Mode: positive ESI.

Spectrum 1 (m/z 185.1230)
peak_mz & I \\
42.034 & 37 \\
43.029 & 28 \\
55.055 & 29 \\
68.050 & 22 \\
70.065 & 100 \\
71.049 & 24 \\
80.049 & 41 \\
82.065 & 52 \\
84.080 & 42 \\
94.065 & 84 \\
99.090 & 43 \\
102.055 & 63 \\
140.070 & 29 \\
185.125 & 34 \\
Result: Formula: undetermined. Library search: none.

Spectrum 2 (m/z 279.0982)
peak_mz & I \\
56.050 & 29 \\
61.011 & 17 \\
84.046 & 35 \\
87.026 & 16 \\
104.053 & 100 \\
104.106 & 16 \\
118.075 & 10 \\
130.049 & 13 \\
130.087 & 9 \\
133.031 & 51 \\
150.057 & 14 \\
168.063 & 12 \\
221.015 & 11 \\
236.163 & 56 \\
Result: By mass alone: 56.050 C3H6N+. Formula: undetermined. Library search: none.

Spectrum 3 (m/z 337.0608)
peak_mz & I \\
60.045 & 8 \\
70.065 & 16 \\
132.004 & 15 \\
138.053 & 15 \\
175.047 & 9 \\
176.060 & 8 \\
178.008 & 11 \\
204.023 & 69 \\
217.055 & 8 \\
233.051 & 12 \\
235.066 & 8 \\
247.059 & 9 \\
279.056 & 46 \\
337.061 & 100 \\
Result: By mass alone: 70.065 C4H8N+. Possible markers: 70.065 (proline immonium). Formula: undetermined. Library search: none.

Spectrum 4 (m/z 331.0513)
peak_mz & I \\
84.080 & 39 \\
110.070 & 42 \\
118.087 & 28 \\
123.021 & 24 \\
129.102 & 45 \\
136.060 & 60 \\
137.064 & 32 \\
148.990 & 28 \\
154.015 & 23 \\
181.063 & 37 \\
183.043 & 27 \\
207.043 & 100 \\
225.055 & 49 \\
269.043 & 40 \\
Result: By mass alone: 84.080 C5H10N+. Possible markers: 84.080 (lysine or pipecolate immonium). Formula: undetermined. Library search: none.

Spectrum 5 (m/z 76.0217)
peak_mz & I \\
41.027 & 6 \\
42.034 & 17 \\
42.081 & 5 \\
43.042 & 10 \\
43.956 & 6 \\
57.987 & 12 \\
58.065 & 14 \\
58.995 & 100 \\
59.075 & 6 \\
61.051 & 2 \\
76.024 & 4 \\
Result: Tentatively Thioacetamide, CC(=N)S (C2H5NS, [M+H]+).
Peaks: 58.995 C2H3S+ loss of NH3 | 42.034 C2H4N+ loss of H2S
Structure candidates for C2H5NS [M+H]+, most likely first: Thioacetamide, CC(=N)S 57% | 2-aminoethenethiol, NC=CS 12% | something else 31%

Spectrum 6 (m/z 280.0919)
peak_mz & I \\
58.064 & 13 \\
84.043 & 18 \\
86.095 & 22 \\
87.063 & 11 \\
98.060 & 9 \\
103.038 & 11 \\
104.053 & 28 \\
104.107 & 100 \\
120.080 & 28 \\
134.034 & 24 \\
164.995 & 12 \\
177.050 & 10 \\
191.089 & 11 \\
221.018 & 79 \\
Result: Tentatively Glycero-3-phosphocholine, C[N+](C)(C)CCOP(=O)([O-])OCC(O)CO (C8H20NO6P, [M+Na]+).
Peaks: 221.018 C5H11NaO6P+ loss of C3H9N | 120.080 C8H10N+ | 104.107 C5H14NO+ | 103.038 C4H7O3+ | 98.060 C5H8NO+ | 86.095 C5H12N+ | 84.043 C4H6NO+ | 58.064 C3H8N+
Structure candidates for C8H20NO6P [M+Na]+, most likely first: Glycero-3-phosphocholine, C[N+](C)(C)CCOP(=O)([O-])OCC(O)CO 58% | beta-glycerylphosphocholine, C[N+](C)(C)CCOP(=O)([O-])OC(CO)CO 8% | something else 34%

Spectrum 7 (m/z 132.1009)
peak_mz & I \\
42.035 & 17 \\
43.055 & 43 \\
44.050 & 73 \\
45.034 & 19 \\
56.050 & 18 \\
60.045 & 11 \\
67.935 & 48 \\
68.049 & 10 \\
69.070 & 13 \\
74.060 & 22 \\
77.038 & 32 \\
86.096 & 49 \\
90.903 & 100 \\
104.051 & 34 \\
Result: [M+H]+ of C6H13NO2; probably Leucine, CC(C)CC(N)C(=O)O or a near isomer. Class: Carboxylic acids and derivatives.
Peaks: 86.096 C5H12N+ loss of CH2O2 | 74.060 C3H8NO+ loss of C3H6O | 69.070 C5H9+ loss of CH5NO2 | 68.049 C4H6N+ loss of C2H8O2 | 60.045 C2H6NO+ loss of C4H8O | 56.050 C3H6N+ loss of C3H8O2 | 45.034 C2H5O+ loss of C4H9NO | 44.050 C2H6N+ loss of C4H8O2 | 43.055 C3H7+ loss of C3H7NO2 | 42.035 C2H4N+ loss of C4H10O2
Structure candidates for C6H13NO2 [M+H]+, most likely first: Leucine, CC(C)CC(N)C(=O)O 73% | something else 27%

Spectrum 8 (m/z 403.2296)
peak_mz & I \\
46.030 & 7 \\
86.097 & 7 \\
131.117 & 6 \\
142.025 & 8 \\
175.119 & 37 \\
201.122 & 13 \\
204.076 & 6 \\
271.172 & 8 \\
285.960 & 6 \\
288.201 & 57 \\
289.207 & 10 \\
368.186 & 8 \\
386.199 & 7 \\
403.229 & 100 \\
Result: Best ion formula, uncertain: C16H31N6O6+.

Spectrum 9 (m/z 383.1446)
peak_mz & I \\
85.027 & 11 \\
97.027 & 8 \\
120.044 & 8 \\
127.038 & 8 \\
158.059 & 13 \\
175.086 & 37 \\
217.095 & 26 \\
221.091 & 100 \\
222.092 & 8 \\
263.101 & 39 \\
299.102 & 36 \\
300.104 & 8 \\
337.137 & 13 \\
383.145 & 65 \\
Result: Best ion formula, uncertain: C17H23N2O8+.
Peaks: 383.145 C17H23N2O8+ (precursor) | 299.102 C16H15N2O4+ loss of CH8O4 | 263.101 C13H15N2O4+ | 221.091 C11H13N2O3+ | 175.086 C10H11N2O+ | 158.059 C10H8NO+ | 127.038 C6H7O3+ | 120.044 C7H6NO+ | 85.027 C4H5O2+

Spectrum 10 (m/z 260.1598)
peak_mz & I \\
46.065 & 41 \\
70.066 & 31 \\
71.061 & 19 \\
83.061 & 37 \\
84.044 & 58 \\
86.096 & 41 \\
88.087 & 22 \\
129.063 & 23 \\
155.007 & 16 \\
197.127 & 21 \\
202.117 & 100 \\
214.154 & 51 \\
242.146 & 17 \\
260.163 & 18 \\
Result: Best ion formula, uncertain: C11H22N3O4+. Class: Carboxylic acids and derivatives.
Peaks: 260.163 C11H22N3O4+ (precursor) | 214.154 C10H20N3O2+ loss of CH2O2 | 88.087 C3H10N3+ | 86.096 C5H12N+ | 84.044 C4H6NO+ | 83.061 C4H7N2+ | 71.061 C3H7N2+ | 70.066 C4H8N+ | 46.065 C2H8N+

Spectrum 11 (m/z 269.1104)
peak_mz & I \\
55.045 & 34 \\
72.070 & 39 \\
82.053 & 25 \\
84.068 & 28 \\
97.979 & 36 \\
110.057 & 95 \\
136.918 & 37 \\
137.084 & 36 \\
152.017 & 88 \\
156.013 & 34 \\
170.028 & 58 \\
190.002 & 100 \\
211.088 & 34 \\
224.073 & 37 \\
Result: Formula: undetermined. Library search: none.

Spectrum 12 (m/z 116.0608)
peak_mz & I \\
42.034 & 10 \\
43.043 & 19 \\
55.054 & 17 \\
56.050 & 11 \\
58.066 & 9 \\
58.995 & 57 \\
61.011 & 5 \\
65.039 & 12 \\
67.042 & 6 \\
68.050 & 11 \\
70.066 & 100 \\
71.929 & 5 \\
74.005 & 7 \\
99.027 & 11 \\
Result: By mass alone: 65.039 C5H5+, 55.054 C4H7+. Formula: undetermined. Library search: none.

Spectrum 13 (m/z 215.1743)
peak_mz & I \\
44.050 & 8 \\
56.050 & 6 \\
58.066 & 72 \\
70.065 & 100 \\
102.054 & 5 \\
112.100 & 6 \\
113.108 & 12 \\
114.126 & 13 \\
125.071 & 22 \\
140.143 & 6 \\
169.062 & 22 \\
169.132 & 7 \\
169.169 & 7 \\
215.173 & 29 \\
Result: By mass alone: 169.169 C10H21N2+, 140.143 C9H18N+, 113.108 C6H13N2+, 70.065 C4H8N+, 56.050 C3H6N+. Possible markers: 70.065 (proline immonium). Formula: undetermined. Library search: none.

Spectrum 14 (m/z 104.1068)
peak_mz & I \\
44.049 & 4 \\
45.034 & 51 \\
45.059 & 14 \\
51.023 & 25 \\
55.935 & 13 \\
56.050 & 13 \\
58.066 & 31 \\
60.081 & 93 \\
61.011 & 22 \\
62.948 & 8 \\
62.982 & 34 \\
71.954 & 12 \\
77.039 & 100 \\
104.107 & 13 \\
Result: Ion formula C5H14NO+; adduct and structure open.

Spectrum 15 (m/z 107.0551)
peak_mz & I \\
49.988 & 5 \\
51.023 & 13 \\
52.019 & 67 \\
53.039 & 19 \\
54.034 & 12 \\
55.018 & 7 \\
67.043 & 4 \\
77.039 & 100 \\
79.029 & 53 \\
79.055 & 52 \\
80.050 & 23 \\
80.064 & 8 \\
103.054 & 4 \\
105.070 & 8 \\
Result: Formula: undetermined. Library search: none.

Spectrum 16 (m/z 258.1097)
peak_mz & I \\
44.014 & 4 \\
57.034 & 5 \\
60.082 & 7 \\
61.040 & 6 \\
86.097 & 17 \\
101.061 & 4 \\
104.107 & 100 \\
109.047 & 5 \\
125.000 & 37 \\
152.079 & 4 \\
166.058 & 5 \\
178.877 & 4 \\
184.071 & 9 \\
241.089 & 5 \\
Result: Ion formula C8H21NO6P+; adduct and structure open. A better scan would help confirm this.
Peaks: 125.000 C2H6O4P+ | 104.107 C5H14NO+ | 86.097 C5H12N+ | 57.034 C3H5O+

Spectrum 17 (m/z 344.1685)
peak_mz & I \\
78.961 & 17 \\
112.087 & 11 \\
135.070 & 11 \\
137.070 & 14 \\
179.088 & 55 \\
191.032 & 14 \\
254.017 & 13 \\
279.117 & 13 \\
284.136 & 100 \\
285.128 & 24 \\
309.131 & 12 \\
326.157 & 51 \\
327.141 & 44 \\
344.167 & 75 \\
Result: Neutral losses: NH3 to 327.141, H2O to 326.157, H2O + NH3 to 309.131. By mass alone: 112.087 C5H10N3+. Tentative formulas, best first: C12H22N7O5+ (score 0.22, explains 70%). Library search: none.

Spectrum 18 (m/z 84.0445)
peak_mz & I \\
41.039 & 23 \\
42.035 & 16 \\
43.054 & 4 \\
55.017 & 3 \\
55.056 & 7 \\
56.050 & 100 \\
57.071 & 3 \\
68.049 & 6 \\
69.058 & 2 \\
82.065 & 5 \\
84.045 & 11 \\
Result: Best ion formula, uncertain: C4H6NO+. This spectrum alone may not be enough to confirm it.
Peaks: 84.045 C4H6NO+ (precursor) | 56.050 C3H6N+ loss of CO | 41.039 C3H5+ loss of HNCO

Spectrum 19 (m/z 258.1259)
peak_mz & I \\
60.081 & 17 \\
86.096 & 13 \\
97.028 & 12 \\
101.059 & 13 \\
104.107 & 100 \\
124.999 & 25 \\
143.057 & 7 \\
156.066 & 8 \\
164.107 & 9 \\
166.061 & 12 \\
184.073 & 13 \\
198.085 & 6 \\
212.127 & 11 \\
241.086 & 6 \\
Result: By mass alone: 164.107 C10H14NO+, 104.107 C5H14NO+, 97.028 C5H5O2+, 86.096 C5H12N+, 60.081 C3H10N+. Possible markers: 104.107 (choline). Tentative formulas, best first: C13H21ClNO2+ (score 0.12, explains 48%). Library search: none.

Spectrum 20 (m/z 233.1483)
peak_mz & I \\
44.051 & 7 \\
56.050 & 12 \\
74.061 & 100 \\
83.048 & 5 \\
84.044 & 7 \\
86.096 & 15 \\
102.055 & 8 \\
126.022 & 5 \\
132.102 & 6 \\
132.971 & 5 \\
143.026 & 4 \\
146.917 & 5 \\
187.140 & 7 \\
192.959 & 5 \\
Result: Best ion formula, uncertain: C10H21N2O4+.

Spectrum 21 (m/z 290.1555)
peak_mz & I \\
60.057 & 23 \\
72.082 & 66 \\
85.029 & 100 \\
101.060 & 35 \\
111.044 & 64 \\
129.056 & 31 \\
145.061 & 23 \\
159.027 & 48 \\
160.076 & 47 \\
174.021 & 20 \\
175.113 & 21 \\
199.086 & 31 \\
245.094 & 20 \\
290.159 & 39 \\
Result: Formula: undetermined. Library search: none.

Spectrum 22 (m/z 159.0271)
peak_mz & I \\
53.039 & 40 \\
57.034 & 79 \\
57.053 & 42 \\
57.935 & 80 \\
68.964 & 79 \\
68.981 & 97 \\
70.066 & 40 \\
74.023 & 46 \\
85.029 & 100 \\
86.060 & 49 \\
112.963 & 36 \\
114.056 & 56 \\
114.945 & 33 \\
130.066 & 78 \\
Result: Formula: undetermined. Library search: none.

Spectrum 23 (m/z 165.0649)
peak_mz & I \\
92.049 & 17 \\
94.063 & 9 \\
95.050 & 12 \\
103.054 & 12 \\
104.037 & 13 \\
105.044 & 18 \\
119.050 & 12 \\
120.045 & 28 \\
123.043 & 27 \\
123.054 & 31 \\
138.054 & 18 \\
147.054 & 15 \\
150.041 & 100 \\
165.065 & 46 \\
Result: Neutral losses: H2O to 147.054, HCN to 138.054, C2H2O to 123.054, C2H4O2 to 105.044. By mass alone: 138.054 C7H8NO2+, 105.044 C6H5N2+, 103.054 C8H7+, 92.049 C6H6N+. Formula: undetermined. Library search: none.

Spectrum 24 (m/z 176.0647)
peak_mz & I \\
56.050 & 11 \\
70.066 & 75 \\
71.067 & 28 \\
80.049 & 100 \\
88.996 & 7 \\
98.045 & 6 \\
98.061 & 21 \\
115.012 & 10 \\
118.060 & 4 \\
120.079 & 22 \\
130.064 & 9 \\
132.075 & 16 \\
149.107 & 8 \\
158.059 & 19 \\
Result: Neutral losses: CO2 to 132.075. Formula: undetermined. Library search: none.

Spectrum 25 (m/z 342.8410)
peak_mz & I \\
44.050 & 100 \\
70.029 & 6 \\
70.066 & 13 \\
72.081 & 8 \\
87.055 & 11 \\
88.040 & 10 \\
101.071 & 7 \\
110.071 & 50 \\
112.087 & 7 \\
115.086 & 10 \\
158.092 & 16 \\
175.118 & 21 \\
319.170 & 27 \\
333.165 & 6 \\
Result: By mass alone: 115.086 C5H11N2O+, 112.087 C5H10N3+, 110.071 C5H8N3+, 101.071 C4H9N2O+, 88.040 C3H6NO2+, 87.055 C3H7N2O+, 72.081 C4H10N+, 70.066 C4H8N+, 70.029 C3H4NO+, 44.050 C2H6N+. Possible markers: 110.071 (histidine immonium). Formula: undetermined. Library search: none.

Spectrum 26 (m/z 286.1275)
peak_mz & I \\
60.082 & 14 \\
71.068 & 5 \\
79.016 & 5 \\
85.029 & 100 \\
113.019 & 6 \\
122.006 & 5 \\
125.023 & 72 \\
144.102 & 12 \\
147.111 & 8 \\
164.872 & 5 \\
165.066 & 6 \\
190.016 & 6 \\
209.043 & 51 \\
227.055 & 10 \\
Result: Ion C13H20NO6+, likely [M+H]+ of C13H19NO6; structure open.
Peaks: 227.055 C10H11O6+ loss of C3H9N | 209.043 C10H9O5+ loss of C3H11NO | 144.102 C7H14NO2+ | 125.023 C6H5O3+ | 85.029 C4H5O2+
Structure candidates for C13H19NO6 [M+H]+, most likely first: 5-hydroxymethyl-2-furoylcarnitine, C[N+](C)(C)CC(CC(=O)[O-])OC(=O)c1ccc(CO)o1 51% | C=C(C(=C)C(=O)OC(CC(=O)[O-])C[N+](C)(C)C)C(=O)O 6% | something else 43%

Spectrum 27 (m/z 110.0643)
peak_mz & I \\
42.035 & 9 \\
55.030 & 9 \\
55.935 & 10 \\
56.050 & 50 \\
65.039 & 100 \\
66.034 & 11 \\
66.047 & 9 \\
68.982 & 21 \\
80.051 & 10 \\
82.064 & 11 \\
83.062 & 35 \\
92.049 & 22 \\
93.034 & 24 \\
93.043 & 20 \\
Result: Formula: undetermined. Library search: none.

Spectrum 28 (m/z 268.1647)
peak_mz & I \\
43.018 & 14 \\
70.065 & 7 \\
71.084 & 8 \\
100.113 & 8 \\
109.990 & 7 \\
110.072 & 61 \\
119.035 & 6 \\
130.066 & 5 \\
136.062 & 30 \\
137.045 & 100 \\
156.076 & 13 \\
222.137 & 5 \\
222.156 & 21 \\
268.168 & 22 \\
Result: Ion C13H22N3O3+, likely [M+H]+ of C13H21N3O3; structure open.

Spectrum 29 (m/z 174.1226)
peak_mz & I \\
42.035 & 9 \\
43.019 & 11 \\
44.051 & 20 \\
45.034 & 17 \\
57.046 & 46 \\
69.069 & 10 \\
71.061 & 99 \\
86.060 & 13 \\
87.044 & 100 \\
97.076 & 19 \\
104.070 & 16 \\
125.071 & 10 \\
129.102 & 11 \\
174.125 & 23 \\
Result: Best ion formula, uncertain: C7H16N3O2+. This spectrum alone may not be enough to confirm it.
Peaks: 174.125 C7H16N3O2+ (precursor) | 129.102 C6H13N2O+ loss of CH3NO | 125.071 C6H9N2O+ loss of CH7NO | 104.070 C4H10NO2+ loss of C3H6N2 | 97.076 C5H9N2+ loss of C2H7NO2 | 87.044 C4H7O2+ loss of C3H9N3 | 86.060 C4H8NO+ loss of C3H8N2O | 71.061 C3H7N2+ | 69.069 C5H9+ | 57.046 C2H5N2+

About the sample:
Organism or sample type: Homo sapiens
Instrument: 6545 Q-TOF LC/MS
Data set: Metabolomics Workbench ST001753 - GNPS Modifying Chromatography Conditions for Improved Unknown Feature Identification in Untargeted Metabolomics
